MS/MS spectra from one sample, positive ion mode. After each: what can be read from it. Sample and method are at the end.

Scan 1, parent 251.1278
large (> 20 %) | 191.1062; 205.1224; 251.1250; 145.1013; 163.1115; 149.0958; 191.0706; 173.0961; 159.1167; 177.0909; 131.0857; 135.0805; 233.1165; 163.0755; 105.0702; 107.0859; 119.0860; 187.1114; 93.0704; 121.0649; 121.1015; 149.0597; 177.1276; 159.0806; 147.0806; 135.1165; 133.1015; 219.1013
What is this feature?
Losses from the precursor: CH2O2 to 205.1224, C2H4O2 to 191.1062, C5H8O4 to 119.0860, C6H10O4 to 105.0702. Fragments with one fitting formula: 173.0961 C12H13O+, 145.1013 C11H13+, 135.0805 C9H11O+, 133.1015 C10H13+, 131.0857 C10H11+, 121.1015 C9H13+, 121.0649 C8H9O+, 119.0860 C9H11+, 107.0859 C8H11+, 105.0702 C8H9+, 93.0704 C7H9+. Eluted at 351 s.

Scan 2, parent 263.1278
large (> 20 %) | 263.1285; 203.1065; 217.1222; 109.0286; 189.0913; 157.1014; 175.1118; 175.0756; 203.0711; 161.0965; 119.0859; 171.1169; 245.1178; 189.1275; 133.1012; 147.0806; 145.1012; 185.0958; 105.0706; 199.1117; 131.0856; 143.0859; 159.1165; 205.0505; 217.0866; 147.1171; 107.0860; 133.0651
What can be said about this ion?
C15H19O4+; most likely C15H18O4 as [M+H]+. No structure assigned. Eluted at 352 s.
Annotated peaks: 105.0706 = C8H9+ | 107.0860 = C8H11+ | 109.0286 = C6H5O2+ | 119.0859 = C9H11+ | 131.0856 = C10H11+ | 133.0651 = C9H9O+ | 133.1012 = C10H13+ | 143.0859 = C11H11+ | 145.1012 = C11H13+ | 147.0806 = C10H11O+ | 147.1171 = C11H15+ | 157.1014 = C12H13+ | 159.1165 = C12H15+ | 161.0965 = C11H13O+ | 171.1169 = C13H15+ | 175.0756 = C11H11O2+ | 175.1118 = C12H15O+ | 185.0958 = C13H13O+ | 189.0913 = C12H13O2+ | 189.1275 = C13H17O+ | 199.1117 = C14H15O+ | 203.0711 = C12H11O3+ | 203.1065 = C13H15O2+ | 205.0505 = C11H9O4+ | 217.0866 = C13H13O3+ | 217.1222 = C14H17O2+ | 245.1178 = C15H17O3+ | 263.1285 = C15H19O4+ precursor

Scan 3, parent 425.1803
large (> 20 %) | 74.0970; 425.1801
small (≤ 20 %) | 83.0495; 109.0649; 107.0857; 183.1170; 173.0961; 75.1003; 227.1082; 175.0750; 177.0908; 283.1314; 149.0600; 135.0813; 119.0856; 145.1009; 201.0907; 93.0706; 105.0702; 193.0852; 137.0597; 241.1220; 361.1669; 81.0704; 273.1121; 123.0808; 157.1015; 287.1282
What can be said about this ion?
C21H29O9+; most likely C21H28O9 as [M+H]+. No structure assigned. A better scan would help confirm this. Eluted at 365 s.
Annotated peaks: 81.0704 = C6H9+ | 83.0495 = C5H7O+ | 93.0706 = C7H9+ | 105.0702 = C8H9+ | 107.0857 = C8H11+ | 109.0649 = C7H9O+ | 119.0856 = C9H11+ | 123.0808 = C8H11O+ | 135.0813 = C9H11O+ | 137.0597 = C8H9O2+ | 145.1009 = C11H13+ | 149.0600 = C9H9O2+ | 157.1015 = C12H13+ | 173.0961 = C12H13O+ | 175.0750 = C11H11O2+ | 177.0908 = C11H13O2+ | 183.1170 = C14H15+ | 201.0907 = C13H13O2+ | 241.1220 = C16H17O2+ | 273.1121 = C16H17O4+ | 287.1282 = C17H19O4+ | 425.1801 = C21H29O9+ precursor

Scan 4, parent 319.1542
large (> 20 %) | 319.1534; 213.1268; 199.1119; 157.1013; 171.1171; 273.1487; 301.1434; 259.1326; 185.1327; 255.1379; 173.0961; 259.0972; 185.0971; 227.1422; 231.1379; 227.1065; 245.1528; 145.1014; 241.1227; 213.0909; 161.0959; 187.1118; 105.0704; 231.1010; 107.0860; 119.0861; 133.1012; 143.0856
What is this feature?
Ion formula C18H23O5+; adduct and structure open. Eluted at 367 s.
Annotated peaks: 105.0704 = C8H9+ | 107.0860 = C8H11+ | 119.0861 = C9H11+ | 133.1012 = C10H13+ | 143.0856 = C11H11+ | 145.1014 = C11H13+ | 157.1013 = C12H13+ | 161.0959 = C11H13O+ | 171.1171 = C13H15+ | 173.0961 = C12H13O+ | 185.0971 = C13H13O+ | 185.1327 = C14H17+ | 187.1118 = C13H15O+ | 199.1119 = C14H15O+ | 213.0909 = C14H13O2+ | 227.1065 = C15H15O2+ | 231.1379 = C15H19O2+ | 241.1227 = C16H17O2+ | 255.1379 = C17H19O2+ | 259.0972 = C15H15O4+ | 259.1326 = C16H19O3+ | 273.1487 = C17H21O3+ | 301.1434 = C18H21O4+ | 319.1534 = C18H23O5+ precursor

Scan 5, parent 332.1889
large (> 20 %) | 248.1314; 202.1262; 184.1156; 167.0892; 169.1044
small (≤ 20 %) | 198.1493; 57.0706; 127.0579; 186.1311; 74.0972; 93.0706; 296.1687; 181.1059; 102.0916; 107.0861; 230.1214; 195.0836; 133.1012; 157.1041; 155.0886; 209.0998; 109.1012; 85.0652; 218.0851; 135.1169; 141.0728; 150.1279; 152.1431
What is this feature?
C16H30NO4S+; most likely C16H29NO4S as [M+H]+. No structure assigned. Eluted at 376 s.
Annotated peaks: 57.0706 = C4H9+ | 74.0972 = C4H12N+ | 85.0652 = C5H9O+ | 93.0706 = C7H9+ | 102.0916 = C5H12NO+ | 107.0861 = C8H11+ | 109.1012 = C8H13+ | 127.0579 = C7H11S+ | 133.1012 = C10H13+ | 155.0886 = C9H15S+ | 157.1041 = C9H17S+ | 167.0892 = C10H15S+ | 169.1044 = C10H17S+ | 181.1059 = C11H17S+ | 184.1156 = C10H18NS+ | 186.1311 = C10H20NS+ | 198.1493 = C11H20NO2+ | 202.1262 = C10H20NOS+ | 218.0851 = C9H16NO3S+ | 230.1214 = C11H20NO2S+ | 248.1314 = C11H22NO3S+ | 296.1687 = C16H26NO2S+

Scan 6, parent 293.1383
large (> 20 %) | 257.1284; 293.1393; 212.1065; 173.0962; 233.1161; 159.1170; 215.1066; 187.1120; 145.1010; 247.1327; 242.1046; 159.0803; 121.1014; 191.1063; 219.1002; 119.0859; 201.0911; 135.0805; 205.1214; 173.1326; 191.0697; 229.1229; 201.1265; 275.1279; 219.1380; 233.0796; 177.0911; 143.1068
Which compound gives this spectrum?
Likely metal adduct ion. Eluted at 384 s.

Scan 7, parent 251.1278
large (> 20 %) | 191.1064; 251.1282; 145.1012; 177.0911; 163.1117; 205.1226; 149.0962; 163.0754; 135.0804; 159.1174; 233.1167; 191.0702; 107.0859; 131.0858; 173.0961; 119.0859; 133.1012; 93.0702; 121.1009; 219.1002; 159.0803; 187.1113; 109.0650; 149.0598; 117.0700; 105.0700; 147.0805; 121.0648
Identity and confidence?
C14H19O4+; most likely C14H18O4 as [M+H]+. No structure assigned. Eluted at 390 s.
Annotated peaks: 93.0702 = C7H9+ | 105.0700 = C8H9+ | 107.0859 = C8H11+ | 109.0650 = C7H9O+ | 117.0700 = C9H9+ | 119.0859 = C9H11+ | 121.0648 = C8H9O+ | 121.1009 = C9H13+ | 131.0858 = C10H11+ | 133.1012 = C10H13+ | 135.0804 = C9H11O+ | 145.1012 = C11H13+ | 147.0805 = C10H11O+ | 149.0598 = C9H9O2+ | 149.0962 = C10H13O+ | 159.0803 = C11H11O+ | 159.1174 = C12H15+ | 163.0754 = C10H11O2+ | 163.1117 = C11H15O+ | 173.0961 = C12H13O+ | 177.0911 = C11H13O2+ | 187.1113 = C13H15O+ | 191.0702 = C11H11O3+ | 191.1064 = C12H15O2+ | 205.1226 = C13H17O2+ | 251.1282 = C14H19O4+ precursor

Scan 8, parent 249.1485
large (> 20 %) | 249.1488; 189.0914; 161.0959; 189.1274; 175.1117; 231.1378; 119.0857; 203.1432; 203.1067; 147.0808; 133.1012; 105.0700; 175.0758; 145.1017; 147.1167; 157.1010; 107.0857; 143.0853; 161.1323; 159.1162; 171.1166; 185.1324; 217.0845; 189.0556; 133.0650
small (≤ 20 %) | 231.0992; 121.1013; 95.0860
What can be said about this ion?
C15H21O3+; most likely C15H20O3 as [M+H]+. No structure assigned. Eluted at 393 s.
Annotated peaks: 95.0860 = C7H11+ | 105.0700 = C8H9+ | 107.0857 = C8H11+ | 119.0857 = C9H11+ | 121.1013 = C9H13+ | 133.0650 = C9H9O+ | 133.1012 = C10H13+ | 143.0853 = C11H11+ | 145.1017 = C11H13+ | 147.0808 = C10H11O+ | 147.1167 = C11H15+ | 157.1010 = C12H13+ | 159.1162 = C12H15+ | 161.0959 = C11H13O+ | 161.1323 = C12H17+ | 171.1166 = C13H15+ | 175.0758 = C11H11O2+ | 175.1117 = C12H15O+ | 185.1324 = C14H17+ | 189.0914 = C12H13O2+ | 189.1274 = C13H17O+ | 203.1067 = C13H15O2+ | 203.1432 = C14H19O+ | 231.1378 = C15H19O2+ | 249.1488 = C15H21O3+ precursor

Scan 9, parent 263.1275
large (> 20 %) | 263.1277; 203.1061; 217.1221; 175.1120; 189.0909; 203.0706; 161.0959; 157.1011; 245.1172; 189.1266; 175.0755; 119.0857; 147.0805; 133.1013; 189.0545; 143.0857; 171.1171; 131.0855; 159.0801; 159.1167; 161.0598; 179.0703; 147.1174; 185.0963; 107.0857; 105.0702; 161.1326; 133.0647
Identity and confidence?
Ion formula C15H19O4+; adduct and structure open. Eluted at 399 s.
Annotated peaks: 105.0702 = C8H9+ | 107.0857 = C8H11+ | 119.0857 = C9H11+ | 131.0855 = C10H11+ | 133.0647 = C9H9O+ | 133.1013 = C10H13+ | 143.0857 = C11H11+ | 147.0805 = C10H11O+ | 147.1174 = C11H15+ | 157.1011 = C12H13+ | 159.0801 = C11H11O+ | 159.1167 = C12H15+ | 161.0598 = C10H9O2+ | 161.0959 = C11H13O+ | 161.1326 = C12H17+ | 171.1171 = C13H15+ | 175.0755 = C11H11O2+ | 175.1120 = C12H15O+ | 179.0703 = C10H11O3+ | 185.0963 = C13H13O+ | 189.0545 = C11H9O3+ | 189.0909 = C12H13O2+ | 203.0706 = C12H11O3+ | 217.1221 = C14H17O2+ | 245.1172 = C15H17O3+ | 263.1277 = C15H19O4+ precursor

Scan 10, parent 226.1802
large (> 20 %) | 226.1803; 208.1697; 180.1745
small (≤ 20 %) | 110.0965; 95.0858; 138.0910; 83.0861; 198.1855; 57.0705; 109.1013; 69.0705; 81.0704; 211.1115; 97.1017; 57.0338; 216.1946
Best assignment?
C13H24NO2+; most likely C13H23NO2 as [M+H]+. No structure assigned. Eluted at 402 s.
Annotated peaks: 57.0705 = C4H9+ | 69.0705 = C5H9+ | 81.0704 = C6H9+ | 83.0861 = C6H11+ | 95.0858 = C7H11+ | 97.1017 = C7H13+ | 109.1013 = C8H13+ | 110.0965 = C7H12N+ | 138.0910 = C8H12NO+ | 180.1745 = C12H22N+ | 198.1855 = C12H24NO+ | 208.1697 = C13H22NO+ | 226.1803 = C13H24NO2+ precursor

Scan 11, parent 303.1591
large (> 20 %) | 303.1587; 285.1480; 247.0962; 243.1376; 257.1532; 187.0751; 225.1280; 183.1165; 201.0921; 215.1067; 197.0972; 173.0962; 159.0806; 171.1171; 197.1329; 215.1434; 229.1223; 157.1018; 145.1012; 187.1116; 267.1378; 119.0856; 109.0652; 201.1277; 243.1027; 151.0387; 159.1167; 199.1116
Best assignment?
Ion formula C18H23O4+; adduct and structure open. Eluted at 410 s.
Annotated peaks: 109.0652 = C7H9O+ | 119.0856 = C9H11+ | 145.1012 = C11H13+ | 151.0387 = C8H7O3+ | 157.1018 = C12H13+ | 159.0806 = C11H11O+ | 159.1167 = C12H15+ | 171.1171 = C13H15+ | 173.0962 = C12H13O+ | 183.1165 = C14H15+ | 187.0751 = C12H11O2+ | 187.1116 = C13H15O+ | 197.0972 = C14H13O+ | 197.1329 = C15H17+ | 199.1116 = C14H15O+ | 201.0921 = C13H13O2+ | 201.1277 = C14H17O+ | 215.1067 = C14H15O2+ | 215.1434 = C15H19O+ | 225.1280 = C16H17O+ | 229.1223 = C15H17O2+ | 243.1027 = C15H15O3+ | 243.1376 = C16H19O2+ | 247.0962 = C14H15O4+ | 267.1378 = C18H19O2+ | 303.1587 = C18H23O4+ precursor

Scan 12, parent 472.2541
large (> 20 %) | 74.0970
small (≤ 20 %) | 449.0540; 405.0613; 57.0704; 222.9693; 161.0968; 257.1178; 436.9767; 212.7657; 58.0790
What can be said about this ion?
Ranked ion formulas (unconfirmed): C23H38NO9+, score 0.56. Fragments with one fitting formula: 74.0970 C4H12N+, 57.0704 C4H9+. Eluted at 414 s.

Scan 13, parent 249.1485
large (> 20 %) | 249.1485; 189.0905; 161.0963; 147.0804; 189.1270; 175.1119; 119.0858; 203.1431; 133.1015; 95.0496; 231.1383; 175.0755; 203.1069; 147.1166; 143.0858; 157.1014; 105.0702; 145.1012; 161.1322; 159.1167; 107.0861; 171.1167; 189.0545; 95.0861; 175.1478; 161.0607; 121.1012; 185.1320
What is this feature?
C15H21O3+; most likely C15H20O3 as [M+H]+. No structure assigned. Eluted at 417 s.
Annotated peaks: 95.0496 = C6H7O+ | 95.0861 = C7H11+ | 105.0702 = C8H9+ | 107.0861 = C8H11+ | 119.0858 = C9H11+ | 121.1012 = C9H13+ | 133.1015 = C10H13+ | 143.0858 = C11H11+ | 145.1012 = C11H13+ | 147.0804 = C10H11O+ | 147.1166 = C11H15+ | 157.1014 = C12H13+ | 159.1167 = C12H15+ | 161.0607 = C10H9O2+ | 161.0963 = C11H13O+ | 161.1322 = C12H17+ | 171.1167 = C13H15+ | 175.0755 = C11H11O2+ | 175.1119 = C12H15O+ | 175.1478 = C13H19+ | 185.1320 = C14H17+ | 189.0905 = C12H13O2+ | 189.1270 = C13H17O+ | 203.1069 = C13H15O2+ | 203.1431 = C14H19O+ | 231.1383 = C15H19O2+ | 249.1485 = C15H21O3+ precursor

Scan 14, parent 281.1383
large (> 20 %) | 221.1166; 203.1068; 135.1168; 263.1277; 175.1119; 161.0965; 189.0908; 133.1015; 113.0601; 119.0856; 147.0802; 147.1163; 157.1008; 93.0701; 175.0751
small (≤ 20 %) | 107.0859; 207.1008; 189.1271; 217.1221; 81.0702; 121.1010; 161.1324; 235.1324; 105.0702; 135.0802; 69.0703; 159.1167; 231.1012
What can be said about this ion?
Ion formula C15H21O5+; adduct and structure open. Eluted at 419 s.
Annotated peaks: 69.0703 = C5H9+ | 81.0702 = C6H9+ | 93.0701 = C7H9+ | 105.0702 = C8H9+ | 107.0859 = C8H11+ | 113.0601 = C6H9O2+ | 119.0856 = C9H11+ | 121.1010 = C9H13+ | 133.1015 = C10H13+ | 135.0802 = C9H11O+ | 135.1168 = C10H15+ | 147.0802 = C10H11O+ | 147.1163 = C11H15+ | 157.1008 = C12H13+ | 159.1167 = C12H15+ | 161.0965 = C11H13O+ | 161.1324 = C12H17+ | 175.0751 = C11H11O2+ | 175.1119 = C12H15O+ | 189.0908 = C12H13O2+ | 189.1271 = C13H17O+ | 203.1068 = C13H15O2+ | 217.1221 = C14H17O2+ | 231.1012 = C14H15O3+ | 263.1277 = C15H19O4+

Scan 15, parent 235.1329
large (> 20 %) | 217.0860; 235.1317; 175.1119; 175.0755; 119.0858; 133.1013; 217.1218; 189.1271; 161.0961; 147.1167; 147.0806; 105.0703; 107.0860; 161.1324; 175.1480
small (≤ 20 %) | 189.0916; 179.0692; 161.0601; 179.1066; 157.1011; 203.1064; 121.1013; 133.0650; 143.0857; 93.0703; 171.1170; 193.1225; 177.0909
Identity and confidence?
Losses from the precursor: H2O to 217.1218, CH2O2 to 189.1271, C2H4O2 to 175.1119, C2H2O3 to 161.1324. Fragments with one fitting formula: 171.1170 C13H15+, 161.1324 C12H17+, 161.0961 C11H13O+, 157.1011 C12H13+, 147.1167 C11H15+, 143.0857 C11H11+, 133.1013 C10H13+, 121.1013 C9H13+, 119.0858 C9H11+, 107.0860 C8H11+, 105.0703 C8H9+, 93.0703 C7H9+. Eluted at 420 s.

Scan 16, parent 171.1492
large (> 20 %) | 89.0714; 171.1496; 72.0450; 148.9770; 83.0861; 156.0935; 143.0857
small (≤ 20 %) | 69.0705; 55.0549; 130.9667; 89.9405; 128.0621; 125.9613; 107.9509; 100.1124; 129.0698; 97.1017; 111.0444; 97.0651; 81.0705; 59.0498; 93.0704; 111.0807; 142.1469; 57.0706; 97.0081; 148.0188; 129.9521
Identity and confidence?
[M+H]+ of C9H18N2O; best candidate, uncertain: 3-Cyclohexyl-1,1-dimethylurea, CN(C)C(=O)NC1CCCCC1. Eluted at 474 s.
Candidates for C9H18N2O [M+H]+, with the chance of each: 3-Cyclohexyl-1,1-dimethylurea, CN(C)C(=O)NC1CCCCC1, p=0.53 | not listed, p=0.47
Annotated peaks: 55.0549 = C4H7+ | 69.0705 = C5H9+ | 72.0450 = C3H6NO+ | 81.0705 = C6H9+ | 83.0861 = C6H11+ | 89.0714 = C3H9N2O+ | 97.0651 = C6H9O+ | 97.1017 = C7H13+ | 100.1124 = C6H14N+ | 171.1496 = C9H19N2O+ precursor

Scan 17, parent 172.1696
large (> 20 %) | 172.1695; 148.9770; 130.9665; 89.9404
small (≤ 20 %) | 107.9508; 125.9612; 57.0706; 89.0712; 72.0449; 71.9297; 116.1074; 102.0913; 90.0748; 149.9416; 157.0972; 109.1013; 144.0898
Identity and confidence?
Ion formula probably C10H22NO+. Much of the strong signal is not assigned to this ion. Eluted at 477 s.

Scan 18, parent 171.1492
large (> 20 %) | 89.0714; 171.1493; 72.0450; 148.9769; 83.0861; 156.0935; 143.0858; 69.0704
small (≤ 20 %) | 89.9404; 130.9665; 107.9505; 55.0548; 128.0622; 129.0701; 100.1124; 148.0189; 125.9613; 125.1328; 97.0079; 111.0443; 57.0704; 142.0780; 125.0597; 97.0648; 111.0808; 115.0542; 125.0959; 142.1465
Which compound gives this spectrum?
[M+H]+ of C9H18N2O; best candidate, uncertain: 3-Cyclohexyl-1,1-dimethylurea, CN(C)C(=O)NC1CCCCC1. Eluted at 481 s.
Candidates for C9H18N2O [M+H]+, with the chance of each: 3-Cyclohexyl-1,1-dimethylurea, CN(C)C(=O)NC1CCCCC1, p=0.54 | not listed, p=0.46
Annotated peaks: 55.0548 = C4H7+ | 69.0704 = C5H9+ | 72.0450 = C3H6NO+ | 83.0861 = C6H11+ | 89.0714 = C3H9N2O+ | 100.1124 = C6H14N+ | 171.1493 = C9H19N2O+ precursor

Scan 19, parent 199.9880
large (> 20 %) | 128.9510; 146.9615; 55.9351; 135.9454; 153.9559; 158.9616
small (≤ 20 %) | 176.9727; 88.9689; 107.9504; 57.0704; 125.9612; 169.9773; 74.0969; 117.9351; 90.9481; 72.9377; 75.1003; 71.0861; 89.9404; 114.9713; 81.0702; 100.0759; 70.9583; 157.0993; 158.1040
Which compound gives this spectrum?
Likely inorganic or metal-containing ion. Eluted at 485 s.

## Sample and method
Source given for the study: environmental samples
Acquired on: Q Exactive HF
Study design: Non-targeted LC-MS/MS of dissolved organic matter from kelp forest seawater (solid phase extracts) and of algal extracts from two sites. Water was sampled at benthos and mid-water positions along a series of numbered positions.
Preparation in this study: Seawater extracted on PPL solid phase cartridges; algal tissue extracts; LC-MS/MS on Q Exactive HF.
Extract: PPL solid phase extraction
Material: seawater dissolved organic matter
Setting: kelp forest site 2
Water position: Mid_water
Study: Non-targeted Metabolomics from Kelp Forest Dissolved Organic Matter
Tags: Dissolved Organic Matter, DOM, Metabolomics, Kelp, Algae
